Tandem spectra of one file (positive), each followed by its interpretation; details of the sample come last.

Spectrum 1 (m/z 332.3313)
91.054 / 44 C7H7+
240.269 / 27 C16H34N+ loss of C7H8
332.331 / 100 C23H42N+ (precursor)
-> [M]+ of C23H42N: Benzyl-dimethyl-tetradecylammonium, CCCCCCCCCCCCCC[N+](C)(C)Cc1ccccc1, or an isomer much like it. RT = 10.4 min.
Structure candidates for C23H42N [M]+, most likely first: Benzyl-dimethyl-tetradecylammonium, CCCCCCCCCCCCCC[N+](C)(C)Cc1ccccc1 0.97 | something else 0.03

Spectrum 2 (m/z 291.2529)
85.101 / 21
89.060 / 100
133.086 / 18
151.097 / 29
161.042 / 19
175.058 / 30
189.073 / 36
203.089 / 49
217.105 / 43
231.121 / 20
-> [M+H]+ of C16H34O4; a weak lead is 2-[2-(2-decoxyethoxy)ethoxy]ethanol, CCCCCCCCCCOCCOCCOCCO or something close to it. RT = 10.4 min

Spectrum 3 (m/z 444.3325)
89.060 / 71
121.065 / 68 C8H9O+
133.086 / 54
147.081 / 11 C10H11O+
165.091 / 46 C10H13O2+
209.118 / 19 C12H17O3+
233.190 / 17 C16H25O+ (piece *CCOc1ccc(C(C)(C)CC(C)(C)C)cc1)
277.216 / 19
315.181 / 100 C16H27O6+ (piece *c1ccc(OCCOCCOCCOCCOCCO)cc1)
427.306 / 26 C24H43O6+ loss of NH3
-> Likely CC(C)(C)CC(C)(C)c1ccc(OCCOCCOCCOCCOCCO)cc1 (C24H42O6, [M+NH4]+). Class: Benzene and substituted derivatives. RT = 10.4 min.
Structure candidates for C24H42O6 [M+NH4]+, most likely first: CC(C)(C)CC(C)(C)c1ccc(OCCOCCOCCOCCOCCO)cc1 0.77 | something else 0.23

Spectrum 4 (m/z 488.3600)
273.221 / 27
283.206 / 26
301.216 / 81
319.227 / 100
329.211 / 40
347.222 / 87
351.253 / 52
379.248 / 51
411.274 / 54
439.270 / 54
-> Ion formula probably C26H50NO7+. This scan alone may not settle the call. Some main peaks are unassigned, so the spectrum may be mixed. RT = 10.4 min

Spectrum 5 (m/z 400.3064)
89.060 / 39
93.070 / 6 C7H9+
121.065 / 55 C8H9O+
133.086 / 21
165.091 / 38 C10H13O2+
177.113 / 6
199.073 / 9
209.117 / 11 C12H17O3+
271.154 / 100 C14H23O5+ (piece *c1ccc(OCCOCCOCCOCCO)cc1)
383.280 / 8 C22H39O5+ loss of NH3
-> Likely Triton X-45(n=4), CC(C)(C)CC(C)(C)c1ccc(OCCOCCOCCOCCO)cc1 (C22H38O5, [M+NH4]+). Class: Benzene and substituted derivatives. RT = 10.4 min.
Structure candidates for C22H38O5 [M+NH4]+, most likely first: Triton X-45(n=4), CC(C)(C)CC(C)(C)c1ccc(OCCOCCOCCOCCO)cc1 0.78 | something else 0.22

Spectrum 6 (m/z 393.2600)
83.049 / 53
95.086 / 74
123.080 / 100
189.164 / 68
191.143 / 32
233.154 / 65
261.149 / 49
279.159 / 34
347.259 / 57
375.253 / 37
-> Fragments with one fitting formula: 123.080 C8H11O+, 95.086 C7H11+, 83.049 C5H7O+. No formula scored well. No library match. RT = 10.5 min

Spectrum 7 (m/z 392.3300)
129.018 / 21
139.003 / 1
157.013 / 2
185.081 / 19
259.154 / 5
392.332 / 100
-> Fragments with one fitting formula: 157.013 C6H5O5+, 129.018 C5H5O4+. No formula scored well. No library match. RT = 10.5 min

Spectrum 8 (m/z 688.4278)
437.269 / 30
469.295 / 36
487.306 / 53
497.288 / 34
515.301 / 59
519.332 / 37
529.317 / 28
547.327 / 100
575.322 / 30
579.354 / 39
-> No formula scored well. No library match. RT = 10.5 min

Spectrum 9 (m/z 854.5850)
85.101 / 19 C6H13+
87.044 / 33 C4H7O2+
89.060 / 100 C4H9O2+
121.065 / 13 C8H9O+
131.070 / 12 C6H11O3+
133.086 / 66 C6H13O3+
147.081 / 9 C10H11O+
177.113 / 17 C8H17O4+
247.206 / 23 C17H27O+
291.232 / 26 C19H31O2+
-> [M+NH4]+ of C43H80O15; a weak lead is CCCCCCCCCc1ccc(OCCOCCOCCOCCOCCOCCOCCOCCOCCOCCOCCOCCOCCOCCO)cc1 or something close to it. RT = 10.6 min.
Structure candidates for C43H80O15 [M+NH4]+, most likely first: CCCCCCCCCc1ccc(OCCOCCOCCOCCOCCOCCOCCOCCOCCOCCOCCOCCOCCOCCO)cc1 0.33 | CCC(C)CCC(CC)c1ccc(OCCOCCOCCOCCOCCOCCOCCOCCOCCOCCOCCOCCOCCOCCO)cc1 0.06 | CCCCCCC(C)(C)c1ccc(OCCOCCOCCOCCOCCOCCOCCOCCOCCOCCOCCOCCOCCOCCO)cc1 0.04 | something else 0.57

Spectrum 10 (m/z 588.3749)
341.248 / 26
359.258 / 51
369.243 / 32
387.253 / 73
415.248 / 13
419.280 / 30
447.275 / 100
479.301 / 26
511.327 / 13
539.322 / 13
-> Likely formula C30H50O10 ([M+NH4]+, ion C30H54NO10+). Some main peaks are unassigned, so the spectrum may be mixed. RT = 10.6 min

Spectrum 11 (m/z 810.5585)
85.101 / 20 C6H13+
87.044 / 32 C4H7O2+
89.060 / 100 C4H9O2+
121.065 / 12 C8H9O+
131.070 / 11 C6H11O3+
133.086 / 66 C6H13O3+
147.081 / 11 C10H11O+
177.113 / 18 C8H17O4+
247.206 / 22 C17H27O+
291.232 / 28 C19H31O2+
-> [M+NH4]+ of C41H76O14; a weak lead is CCCCCCCCCc1ccc(OCCOCCOCCOCCOCCOCCOCCOCCOCCOCCOCCOCCOCCO)cc1 or something close to it. Class: Phenol ethers. RT = 10.6 min.
Structure candidates for C41H76O14 [M+NH4]+, most likely first: CCCCCCCCCc1ccc(OCCOCCOCCOCCOCCOCCOCCOCCOCCOCCOCCOCCOCCO)cc1 0.23 | CCCCCCC(C)(C)c1ccc(OCCOCCOCCOCCOCCOCCOCCOCCOCCOCCOCCOCCOCCO)cc1 0.05 | CCC(C)CCC(CC)c1ccc(OCCOCCOCCOCCOCCOCCOCCOCCOCCOCCOCCOCCOCCO)cc1 0.05 | CCCCCC(C)(CC)c1ccc(OCCOCCOCCOCCOCCOCCOCCOCCOCCOCCOCCOCCOCCO)cc1 0.03 | something else 0.64

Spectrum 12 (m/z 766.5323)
85.101 / 20 C6H13+
87.044 / 30 C4H7O2+
89.060 / 100 C4H9O2+
121.065 / 15 C8H9O+
131.070 / 10 C6H11O3+
133.086 / 69 C6H13O3+
147.081 / 10 C10H11O+
177.113 / 19 C8H17O4+
247.206 / 24 C17H27O+
291.232 / 31 C19H31O2+
-> [M+NH4]+ of C39H72O13; a weak lead is CCCCCCCCCc1ccc(OCCOCCOCCOCCOCCOCCOCCOCCOCCOCCOCCOCCO)cc1 or something close to it. RT = 10.6 min.
Structure candidates for C39H72O13 [M+NH4]+, most likely first: CCCCCCCCCc1ccc(OCCOCCOCCOCCOCCOCCOCCOCCOCCOCCOCCOCCO)cc1 0.33 | CCCCCCC(C)(C)c1ccc(OCCOCCOCCOCCOCCOCCOCCOCCOCCOCCOCCOCCO)cc1 0.04 | something else 0.63

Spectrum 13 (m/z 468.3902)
85.101 / 31 C6H13+
89.060 / 100
97.101 / 6 C7H13+
99.117 / 5 C7H15+
111.117 / 5 C8H15+
133.086 / 68
177.112 / 22
257.248 / 4 C16H33O2+
283.175 / 27 C12H27O7+
451.363 / 28 C24H51O7+ loss of NH3
-> Likely formula C24H50O7 ([M+NH4]+, ion C24H54NO7+). RT = 10.6 min.
Structure candidates for C24H50O7 [M+NH4]+, most likely first: Hexaethylene glycol monododecyl ether, CCCCCCCCCCCCOCCOCCOCCOCCOCCOCCO 0.38 | CCCCCCCCCCC(C)OCCOCCOCCOCCOCCOCCO (in silico) 0.05 | something else 0.57

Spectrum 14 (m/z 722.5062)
85.101 / 20 C6H13+
87.044 / 25 C4H7O2+
89.060 / 100 C4H9O2+
121.065 / 15 C8H9O+
131.071 / 9 C6H11O3+
133.086 / 70 C6H13O3+
147.081 / 10 C10H11O+
177.113 / 20 C8H17O4+
247.206 / 24 C17H27O+
291.232 / 33 C19H31O2+
-> [M+NH4]+ of C37H68O12; a weak lead is CCCCCCCCCc1ccc(OCCOCCOCCOCCOCCOCCOCCOCCOCCOCCOCCO)cc1 or something close to it. Class: Phenol ethers. RT = 10.6 min.
Structure candidates for C37H68O12 [M+NH4]+, most likely first: CCCCCCCCCc1ccc(OCCOCCOCCOCCOCCOCCOCCOCCOCCOCCOCCO)cc1 0.37 | CCCCCCC(C)(C)c1ccc(OCCOCCOCCOCCOCCOCCOCCOCCOCCOCCOCCO)cc1 0.11 | CCC(C)CCC(CC)c1ccc(OCCOCCOCCOCCOCCOCCOCCOCCOCCOCCOCCO)cc1 0.06 | something else 0.46

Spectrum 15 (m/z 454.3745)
85.101 / 20 C6H13+
89.060 / 100 C4H9O2+
97.101 / 4
133.086 / 53 C6H13O3+
177.112 / 17 C8H17O4+
243.232 / 8 C15H31O2+
283.175 / 14 C12H27O7+
287.258 / 3
437.348 / 16 C23H49O7+ loss of NH3
-> [M+NH4]+ of C23H48O7; a weak lead is CCCCCCCCCCCOCCOCCOCCOCCOCCOCCO or something close to it. RT = 10.6 min.
Structure candidates for C23H48O7 [M+NH4]+, most likely first: CCCCCCCCCCCOCCOCCOCCOCCOCCOCCO 0.66 | something else 0.34

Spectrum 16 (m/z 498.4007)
85.101 / 19 C6H13+
89.060 / 100 C4H9O2+
97.101 / 11 C7H13+
125.096 / 12 C8H13O+
133.086 / 65 C6H13O3+
177.113 / 19 C8H17O4+
279.117 / 30
327.202 / 13 C14H31O8+
466.409 / 8
481.374 / 14 C25H53O8+ loss of NH3
-> [M+NH4]+ of C25H52O8; a weak lead is CCCCCCCCCCCOCCOCCOCCOCCOCCOCCOCCO or something close to it. Class: Organooxygen compounds. RT = 10.6 min.
Structure candidates for C25H52O8 [M+NH4]+, most likely first: CCCCCCCCCCCOCCOCCOCCOCCOCCOCCOCCO 0.53 | something else 0.47

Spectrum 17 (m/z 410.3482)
85.101 / 20 C6H13+
89.060 / 100
97.101 / 3
133.086 / 55
151.097 / 4 C6H15O4+
177.112 / 10
195.123 / 3
239.149 / 24 C10H23O6+
243.232 / 5
393.322 / 23 C21H45O6+ loss of NH3
-> [M+NH4]+ of C21H44O6; a weak lead is 2-[2-[2-[2-(2-undecoxyethoxy)ethoxy]ethoxy]ethoxy]ethanol, CCCCCCCCCCCOCCOCCOCCOCCOCCO or something close to it. RT = 10.6 min.
Structure candidates for C21H44O6 [M+NH4]+, most likely first: 2-[2-[2-[2-(2-undecoxyethoxy)ethoxy]ethoxy]ethoxy]ethanol, CCCCCCCCCCCOCCOCCOCCOCCOCCO 0.66 | CC(C)CCCCCCCCOCCOCCOCCOCCOCCO 0.05 | something else 0.29

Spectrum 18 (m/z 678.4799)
85.101 / 18 C6H13+
87.044 / 22 C4H7O2+
89.060 / 100 C4H9O2+
121.065 / 18 C8H9O+
131.070 / 10 C6H11O3+
133.086 / 69 C6H13O3+
165.091 / 10 C10H13O2+
177.112 / 21 C8H17O4+
247.206 / 23 C17H27O+
291.232 / 34 C19H31O2+
-> [M+NH4]+ of C35H64O11; a weak lead is CCCCCCCCCc1ccc(OCCOCCOCCOCCOCCOCCOCCOCCOCCOCCO)cc1 or something close to it. RT = 10.6 min.
Structure candidates for C35H64O11 [M+NH4]+, most likely first: CCCCCCCCCc1ccc(OCCOCCOCCOCCOCCOCCOCCOCCOCCOCCO)cc1 0.18 | CCCCCCC(C)(C)c1ccc(OCCOCCOCCOCCOCCOCCOCCOCCOCCOCCO)cc1 0.14 | CC(C)CC(C)CC(C)c1ccc(OCCOCCOCCOCCOCCOCCOCCOCCOCCOCCO)cc1 0.06 | something else 0.62

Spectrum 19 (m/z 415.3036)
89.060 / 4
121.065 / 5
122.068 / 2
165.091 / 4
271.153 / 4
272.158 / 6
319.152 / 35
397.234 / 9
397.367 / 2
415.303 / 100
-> Composition C21H44NaO6+; not identified further. Another ion of the same compound would help confirm this. RT = 10.7 min

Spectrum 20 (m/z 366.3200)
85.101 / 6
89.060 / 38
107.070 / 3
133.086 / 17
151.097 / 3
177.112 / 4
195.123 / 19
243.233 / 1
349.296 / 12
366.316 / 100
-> Fragments with one fitting formula: 151.097 C6H15O4+, 133.086 C6H13O3+, 107.070 C4H11O3+, 89.060 C4H9O2+, 85.101 C6H13+. Possible markers: 133.086 (polyethylene glycol unit), 89.060 (polyethylene glycol unit). No formula scored well. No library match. RT = 10.7 min

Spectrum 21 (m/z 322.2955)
85.101 / 17 C6H13+
89.060 / 100
107.070 / 6 C4H11O3+
133.086 / 25
151.097 / 88 C6H15O4+
305.269 / 16 C17H37O4+ loss of NH3
-> [M+NH4]+ of C17H36O4; a weak lead is 2-[2-(2-undecoxyethoxy)ethoxy]ethanol, CCCCCCCCCCCOCCOCCOCCO or something close to it. RT = 10.7 min.
Structure candidates for C17H36O4 [M+NH4]+, most likely first: 2-[2-(2-undecoxyethoxy)ethoxy]ethanol, CCCCCCCCCCCOCCOCCOCCO 0.69 | 2-[2-[2-(9-methyldecoxy)ethoxy]ethoxy]ethanol, CC(C)CCCCCCCCOCCOCCOCCO 0.07 | something else 0.24

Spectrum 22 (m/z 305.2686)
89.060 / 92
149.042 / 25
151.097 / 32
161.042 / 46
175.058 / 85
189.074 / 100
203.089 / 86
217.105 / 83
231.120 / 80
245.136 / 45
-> Likely formula C17H36O4 ([M+H]+, ion C17H37O4+). RT = 10.7 min

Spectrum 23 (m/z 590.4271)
85.101 / 22 C6H13+
87.044 / 14 C4H7O2+
89.060 / 100
121.065 / 28 C8H9O+
133.086 / 72
165.091 / 20 C10H13O2+
177.113 / 22
247.206 / 25 C17H27O+
291.232 / 40 C19H31O2+
573.401 / 14 C31H57O9+ loss of NH3
-> [M+NH4]+ of C31H56O9; a weak lead is CCCCCCCCCc1ccc(OCCOCCOCCOCCOCCOCCOCCOCCO)cc1 or something close to it. Class: Phenol ethers. RT = 10.7 min.
Structure candidates for C31H56O9 [M+NH4]+, most likely first: CCCCCCCCCc1ccc(OCCOCCOCCOCCOCCOCCOCCOCCO)cc1 0.30 | CCCCCCC(C)(C)c1ccc(OCCOCCOCCOCCOCCOCCOCCOCCO)cc1 0.20 | something else 0.50

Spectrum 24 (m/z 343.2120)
111.008 / 4
139.003 / 42
157.013 / 100 C6H5O5+
171.081 / 9 C12H11O+
213.076 / 5 C10H13O5+
343.210 / 17 C18H31O6+ (precursor)
-> [M+H]+ of C18H30O6; a weak lead is tributyl (Z)-prop-1-ene-1,2,3-tricarboxylate, CCCCOC(=O)C=C(CC(=O)OCCCC)C(=O)OCCCC or something close to it. RT = 10.7 min

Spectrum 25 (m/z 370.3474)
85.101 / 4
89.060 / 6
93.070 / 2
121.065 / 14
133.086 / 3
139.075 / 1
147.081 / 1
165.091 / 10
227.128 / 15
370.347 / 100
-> Fragments with one fitting formula: 133.086 C6H13O3+, 121.065 C8H9O+, 93.070 C7H9+, 89.060 C4H9O2+, 85.101 C6H13+. Possible markers: 133.086 (polyethylene glycol unit), 89.060 (polyethylene glycol unit). No formula scored well. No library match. RT = 10.7 min

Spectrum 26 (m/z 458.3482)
85.101 / 25 C6H13+
89.060 / 88
121.065 / 84 C8H9O+
133.086 / 68
165.091 / 55 C10H13O2+
209.117 / 24 C12H17O3+
247.206 / 19 C17H27O+
291.232 / 22
315.180 / 100 C16H27O6+
441.322 / 22 C25H45O6+ loss of NH3
-> [M+NH4]+ of C25H44O6; a weak lead is CCCCCCCCCc1ccc(OCCOCCOCCOCCOCCO)cc1 or something close to it. RT = 10.7 min.
Structure candidates for C25H44O6 [M+NH4]+, most likely first: CCCCCCC(C)(C)c1ccc(OCCOCCOCCOCCOCCO)cc1 0.28 | CCCCCCCCCc1ccc(OCCOCCOCCOCCOCCO)cc1 0.14 | something else 0.58

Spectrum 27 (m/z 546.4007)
85.101 / 20 C6H13+
89.060 / 100
121.065 / 39 C8H9O+
133.086 / 68
165.091 / 26 C10H13O2+
177.113 / 20
247.206 / 22 C17H27O+
291.232 / 36 C19H31O2+
403.233 / 20 C20H35O8+
529.374 / 21 C29H53O8+ loss of NH3
-> [M+NH4]+ of C29H52O8; a weak lead is CCCCCCCCCc1ccc(OCCOCCOCCOCCOCCOCCOCCO)cc1 or something close to it. RT = 10.7 min.
Structure candidates for C29H52O8 [M+NH4]+, most likely first: CCCCCCCCCc1ccc(OCCOCCOCCOCCOCCOCCOCCO)cc1 0.22 | CCCCCCC(C)(C)c1ccc(OCCOCCOCCOCCOCCOCCOCCO)cc1 0.18 | something else 0.60

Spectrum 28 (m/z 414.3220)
85.101 / 22 C6H13+
89.060 / 50
93.070 / 8 C7H9+
121.065 / 69 C8H9O+
133.086 / 26
165.091 / 46 C10H13O2+
177.113 / 7
209.118 / 13 C12H17O3+
271.154 / 100 C14H23O5+
397.295 / 8 C23H41O5+ loss of NH3
-> Likely formula C23H40O5 ([M+NH4]+, ion C23H44NO5+). RT = 10.7 min.
Structure candidates for C23H40O5 [M+NH4]+, most likely first: CCCCCCC(C)(C)c1ccc(OCCOCCOCCOCCO)cc1 0.30 | something else 0.70

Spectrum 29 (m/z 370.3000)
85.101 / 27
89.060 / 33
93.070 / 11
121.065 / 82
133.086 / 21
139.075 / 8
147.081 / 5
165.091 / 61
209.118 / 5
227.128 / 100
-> Fragments with one fitting formula: 133.086 C6H13O3+, 121.065 C8H9O+, 93.070 C7H9+, 89.060 C4H9O2+, 85.101 C6H13+. Possible markers: 133.086 (polyethylene glycol unit), 89.060 (polyethylene glycol unit). No formula scored well. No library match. RT = 10.7 min

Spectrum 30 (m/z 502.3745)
85.101 / 21 C6H13+
89.060 / 100
121.065 / 57 C8H9O+
133.086 / 70
165.091 / 43 C10H13O2+
177.113 / 17
247.206 / 20 C17H27O+
291.232 / 37
359.207 / 43 C18H31O7+
485.348 / 24 C27H49O7+ loss of NH3
-> [M+NH4]+ of C27H48O7; a weak lead is CCCCCCCCCc1ccc(OCCOCCOCCOCCOCCOCCO)cc1 or something close to it. RT = 10.7 min.
Structure candidates for C27H48O7 [M+NH4]+, most likely first: CCCCCCC(C)(C)c1ccc(OCCOCCOCCOCCOCCOCCO)cc1 0.21 | CCCCCCCCCc1ccc(OCCOCCOCCOCCOCCOCCO)cc1 0.14 | something else 0.65

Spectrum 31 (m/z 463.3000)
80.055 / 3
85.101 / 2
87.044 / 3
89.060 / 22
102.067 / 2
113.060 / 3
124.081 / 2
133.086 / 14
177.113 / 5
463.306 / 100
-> Fragments with one fitting formula: 133.086 C6H13O3+, 113.060 C6H9O2+, 89.060 C4H9O2+, 87.044 C4H7O2+, 85.101 C6H13+. Possible markers: 133.086 (polyethylene glycol unit), 89.060 (polyethylene glycol unit). No formula scored well. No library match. RT = 10.7 min

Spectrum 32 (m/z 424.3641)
85.101 / 27 C6H13+
89.060 / 100
117.055 / 41 C5H9O3+
133.086 / 67
151.097 / 5 C6H15O4+
177.113 / 15
195.123 / 5 C8H19O5+
239.149 / 39 C10H23O6+
406.349 / 14
407.338 / 31 C22H47O6+ loss of NH3
-> Likely Laureth-5, CCCCCCCCCCCCOCCOCCOCCOCCOCCO or a close isomer (C22H46O6, [M+NH4]+). Class: Organooxygen compounds. RT = 10.8 min.
Structure candidates for C22H46O6 [M+NH4]+, most likely first: Laureth-5, CCCCCCCCCCCCOCCOCCOCCOCCOCCO 0.80 | something else 0.20

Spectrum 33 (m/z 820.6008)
85.101 / 16 C6H13+
87.044 / 14 C4H7O2+
89.060 / 100 C4H9O2+
97.101 / 4 C7H13+
117.091 / 11 C6H13O2+
131.070 / 4
133.086 / 54 C6H13O3+
177.112 / 17 C8H17O4+
257.247 / 4 C16H33O2+
447.347 / 3
-> [M+NH4]+ of C40H82O15; a weak lead is CCCCCCCCCCCCOCCOCCOCCOCCOCCOCCOCCOCCOCCOCCOCCOCCOCCOCCO or something close to it. Class: Organooxygen compounds. RT = 10.8 min.
Structure candidates for C40H82O15 [M+NH4]+, most likely first: CCCCCCCCCCCCOCCOCCOCCOCCOCCOCCOCCOCCOCCOCCOCCOCCOCCOCCO 0.56 | something else 0.44

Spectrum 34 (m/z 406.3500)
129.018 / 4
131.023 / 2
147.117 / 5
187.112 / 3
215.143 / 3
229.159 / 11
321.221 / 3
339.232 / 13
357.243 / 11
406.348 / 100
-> Fragments with one fitting formula: 147.117 C11H15+, 129.018 C5H5O4+. No formula scored well. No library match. RT = 10.8 min

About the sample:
Source given for the study: environmental samples
MS platform: Q Exactive
Study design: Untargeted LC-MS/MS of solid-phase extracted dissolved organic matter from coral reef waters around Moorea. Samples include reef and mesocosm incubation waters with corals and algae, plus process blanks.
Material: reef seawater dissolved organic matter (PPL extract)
Setting: coral reef, Moorea
Extract: solid-phase extraction (PPL)
Dataset: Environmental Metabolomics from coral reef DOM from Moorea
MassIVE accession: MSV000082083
